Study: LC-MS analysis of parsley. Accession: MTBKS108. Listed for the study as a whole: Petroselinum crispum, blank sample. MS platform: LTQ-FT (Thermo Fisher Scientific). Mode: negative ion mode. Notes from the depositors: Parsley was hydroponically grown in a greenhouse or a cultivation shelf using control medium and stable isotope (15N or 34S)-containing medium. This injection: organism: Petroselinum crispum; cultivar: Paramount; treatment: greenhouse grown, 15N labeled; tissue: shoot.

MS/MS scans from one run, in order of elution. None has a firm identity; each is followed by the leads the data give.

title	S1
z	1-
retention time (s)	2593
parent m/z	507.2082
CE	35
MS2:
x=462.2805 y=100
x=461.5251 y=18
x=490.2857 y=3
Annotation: Best ion formula, uncertain: C22H35O13-. A better scan would help confirm this. Some main peaks are unassigned, so the spectrum may be mixed.

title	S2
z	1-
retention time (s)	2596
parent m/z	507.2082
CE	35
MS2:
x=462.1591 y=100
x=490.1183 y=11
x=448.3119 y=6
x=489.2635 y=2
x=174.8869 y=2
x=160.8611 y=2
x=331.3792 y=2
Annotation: Best ion formula, uncertain: C22H35O13-. A better scan would help confirm this. Some main peaks are unassigned, so the spectrum may be mixed.

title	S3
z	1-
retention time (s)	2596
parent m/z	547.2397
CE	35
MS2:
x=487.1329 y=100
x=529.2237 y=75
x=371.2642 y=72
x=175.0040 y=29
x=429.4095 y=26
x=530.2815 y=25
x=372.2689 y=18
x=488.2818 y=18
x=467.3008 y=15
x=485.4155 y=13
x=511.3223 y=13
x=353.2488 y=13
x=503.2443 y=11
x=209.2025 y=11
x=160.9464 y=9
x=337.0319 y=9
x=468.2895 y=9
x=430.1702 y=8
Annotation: Best ion formula, uncertain: C25H39O13-. A better scan would help confirm this. Some main peaks are unassigned, so the spectrum may be mixed.

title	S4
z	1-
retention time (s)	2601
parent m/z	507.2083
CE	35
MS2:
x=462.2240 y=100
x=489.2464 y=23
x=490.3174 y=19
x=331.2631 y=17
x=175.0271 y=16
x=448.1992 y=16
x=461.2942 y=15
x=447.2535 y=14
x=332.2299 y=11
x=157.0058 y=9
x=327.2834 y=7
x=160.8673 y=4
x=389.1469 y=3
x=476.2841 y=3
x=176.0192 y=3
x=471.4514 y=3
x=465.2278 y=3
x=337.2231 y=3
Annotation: Best ion formula, uncertain: C22H35O13-. Some main peaks are unassigned, so the spectrum may be mixed.

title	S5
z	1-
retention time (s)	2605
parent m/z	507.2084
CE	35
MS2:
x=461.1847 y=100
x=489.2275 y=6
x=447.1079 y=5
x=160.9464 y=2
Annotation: Best ion formula, uncertain: C22H35O13-. A better scan would help confirm this. Some main peaks are unassigned, so the spectrum may be mixed.

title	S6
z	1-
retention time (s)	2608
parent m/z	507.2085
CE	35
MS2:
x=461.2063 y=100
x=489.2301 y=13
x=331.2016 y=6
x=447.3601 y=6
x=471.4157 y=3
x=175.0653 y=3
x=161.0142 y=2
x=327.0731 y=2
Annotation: Best ion formula, uncertain: C22H35O13-. A better scan would help confirm this.

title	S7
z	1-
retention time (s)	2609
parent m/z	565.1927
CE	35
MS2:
x=339.1384 y=100 <C24H19O2->
x=340.1833 y=78 <C25H24O-•>
x=328.1384 y=67
x=327.3006 y=52
x=547.3477 y=42
x=548.3195 y=15
x=228.1726 y=15
x=358.0839 y=11
x=505.8843 y=10
x=356.3911 y=10
x=504.7813 y=7
x=343.7306 y=7
x=503.2952 y=7
x=385.2881 y=6
x=418.3254 y=6
x=433.1171 y=5
x=518.4146 y=5
x=517.2546 y=5
Annotation: Best ion formula, uncertain: C27H33O13-.

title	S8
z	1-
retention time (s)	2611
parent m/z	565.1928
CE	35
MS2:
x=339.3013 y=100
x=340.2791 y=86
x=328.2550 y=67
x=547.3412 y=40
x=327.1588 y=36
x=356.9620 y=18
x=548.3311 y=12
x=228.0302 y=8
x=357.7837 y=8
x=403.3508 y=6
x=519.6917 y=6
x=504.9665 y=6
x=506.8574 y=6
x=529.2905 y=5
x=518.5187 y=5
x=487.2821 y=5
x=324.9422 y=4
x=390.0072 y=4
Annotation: Best ion formula, uncertain: C27H33O13-. Some main peaks are unassigned, so the spectrum may be mixed.

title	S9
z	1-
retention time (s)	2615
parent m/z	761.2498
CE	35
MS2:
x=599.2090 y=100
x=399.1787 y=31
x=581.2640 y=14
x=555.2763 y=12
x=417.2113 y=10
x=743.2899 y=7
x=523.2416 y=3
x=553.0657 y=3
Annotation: Composition C33H45O20-; not identified further. A better scan would help confirm this.

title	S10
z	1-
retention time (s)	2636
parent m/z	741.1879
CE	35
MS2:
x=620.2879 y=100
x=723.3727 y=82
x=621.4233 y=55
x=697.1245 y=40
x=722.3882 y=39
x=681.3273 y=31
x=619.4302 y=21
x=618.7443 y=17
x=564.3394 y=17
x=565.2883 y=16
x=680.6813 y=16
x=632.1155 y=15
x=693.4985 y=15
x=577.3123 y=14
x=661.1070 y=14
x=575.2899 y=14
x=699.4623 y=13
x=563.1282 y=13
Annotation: Best ion formula, uncertain: C32H37O20-. Some main peaks are unassigned, so the spectrum may be mixed.

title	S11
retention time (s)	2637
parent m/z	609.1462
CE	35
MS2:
x=271.0835 y=100 <C12H15O7->
x=433.1141 y=33 <C21H21O10->
x=591.1819 y=17
x=547.2826 y=11
x=315.0760 y=6
x=337.1979 y=5
x=565.2825 y=4
x=590.5765 y=3
Annotation: Best ion formula, uncertain: C27H29O16-.

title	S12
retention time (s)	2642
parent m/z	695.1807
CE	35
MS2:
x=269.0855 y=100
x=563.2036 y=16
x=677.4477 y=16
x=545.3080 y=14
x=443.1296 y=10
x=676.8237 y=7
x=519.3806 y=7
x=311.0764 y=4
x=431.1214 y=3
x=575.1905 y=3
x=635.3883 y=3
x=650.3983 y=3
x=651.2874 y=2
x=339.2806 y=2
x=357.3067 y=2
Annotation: Best ion formula, uncertain: C31H35O18-. This ion alone may not settle the call. The spectrum may be mixed.

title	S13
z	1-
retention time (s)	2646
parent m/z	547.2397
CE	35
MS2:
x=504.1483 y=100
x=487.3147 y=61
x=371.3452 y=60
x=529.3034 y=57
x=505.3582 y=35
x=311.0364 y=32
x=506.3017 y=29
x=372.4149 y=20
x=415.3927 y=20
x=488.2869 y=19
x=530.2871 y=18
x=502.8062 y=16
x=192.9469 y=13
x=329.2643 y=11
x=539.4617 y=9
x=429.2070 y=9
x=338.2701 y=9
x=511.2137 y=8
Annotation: Best ion formula, uncertain: C25H39O13-. Some main peaks are unassigned, so the spectrum may be mixed.

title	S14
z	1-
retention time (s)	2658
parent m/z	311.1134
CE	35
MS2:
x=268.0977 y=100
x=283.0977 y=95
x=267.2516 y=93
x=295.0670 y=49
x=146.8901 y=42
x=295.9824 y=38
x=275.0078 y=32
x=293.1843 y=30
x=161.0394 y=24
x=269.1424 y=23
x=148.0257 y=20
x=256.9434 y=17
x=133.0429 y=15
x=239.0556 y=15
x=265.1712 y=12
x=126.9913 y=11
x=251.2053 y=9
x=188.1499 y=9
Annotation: Best ion formula, uncertain: C15H19O7-. Some main peaks are unassigned, so the spectrum may be mixed.

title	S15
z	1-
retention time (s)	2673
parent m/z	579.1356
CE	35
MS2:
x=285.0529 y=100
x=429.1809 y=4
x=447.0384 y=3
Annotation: Composition C26H27O15-; not identified further. A better scan would help confirm this.
